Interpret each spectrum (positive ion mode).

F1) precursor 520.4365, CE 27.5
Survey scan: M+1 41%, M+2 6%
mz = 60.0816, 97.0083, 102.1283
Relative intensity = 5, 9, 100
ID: Ion formula probably C32H58NO4+. (p = 0.82). RT = 6.3 min

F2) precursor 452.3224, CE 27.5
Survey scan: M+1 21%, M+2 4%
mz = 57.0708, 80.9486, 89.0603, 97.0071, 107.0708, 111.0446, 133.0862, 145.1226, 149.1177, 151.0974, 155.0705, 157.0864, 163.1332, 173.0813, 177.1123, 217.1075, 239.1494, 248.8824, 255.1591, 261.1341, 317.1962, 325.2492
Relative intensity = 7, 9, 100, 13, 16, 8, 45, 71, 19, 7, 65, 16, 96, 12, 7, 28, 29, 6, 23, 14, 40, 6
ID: [M+NH4]+ of C22H42O8, probably Bis[2-(2-butoxyethoxy)ethyl] hexandioate, CCCCOCCOCCOC(=O)CCCCC(=O)OCCOCCOCCCC. (p = 0.72). RT = 6.3 min.
Possible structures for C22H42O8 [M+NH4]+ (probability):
- Bis[2-(2-butoxyethoxy)ethyl] hexandioate, CCCCOCCOCCOC(=O)CCCCC(=O)OCCOCCOCCCC, p=72%
- something else, p=28%
Annotated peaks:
- 57.0708 C4H9+ (*CCCC)
- 89.0603 C4H9O2+
- 107.0708 C4H11O3+
- 111.0446 C6H7O2+
- 133.0862 C6H13O3+
- 145.1226 C8H17O2+ (*CCOCCOCCCC)
- 149.1177 C7H17O3+
- 151.0974 C6H15O4+
- 155.0705 C8H11O3+
- 157.0864 C8H13O3+
- 163.1332 C8H19O3+ (*OCCOCCOCCCC)
- 173.0813 C8H13O4+
- 177.1123 C8H17O4+
- 217.1075 C10H17O5+
- 239.1494 C10H23O6+

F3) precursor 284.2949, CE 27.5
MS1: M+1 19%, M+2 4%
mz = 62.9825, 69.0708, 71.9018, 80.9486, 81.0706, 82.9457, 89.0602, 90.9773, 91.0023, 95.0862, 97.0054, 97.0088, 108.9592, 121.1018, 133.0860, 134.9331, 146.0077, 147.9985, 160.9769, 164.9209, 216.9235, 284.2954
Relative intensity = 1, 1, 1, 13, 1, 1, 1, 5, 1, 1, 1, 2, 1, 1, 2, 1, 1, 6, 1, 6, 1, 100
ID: Ion formula probably C18H38NO+. The call may need more than this one scan. RT = 6.3 min

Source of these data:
Species: Homo sapiens
MS platform: Thermo Q Exactive Orbitrap
Strain: TERT-hWA
Method: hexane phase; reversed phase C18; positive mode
Material: Adipocyte spheroids
Extract: hexane phase
Time: day 12
Treatment: adipogenic differentiation cocktail
Data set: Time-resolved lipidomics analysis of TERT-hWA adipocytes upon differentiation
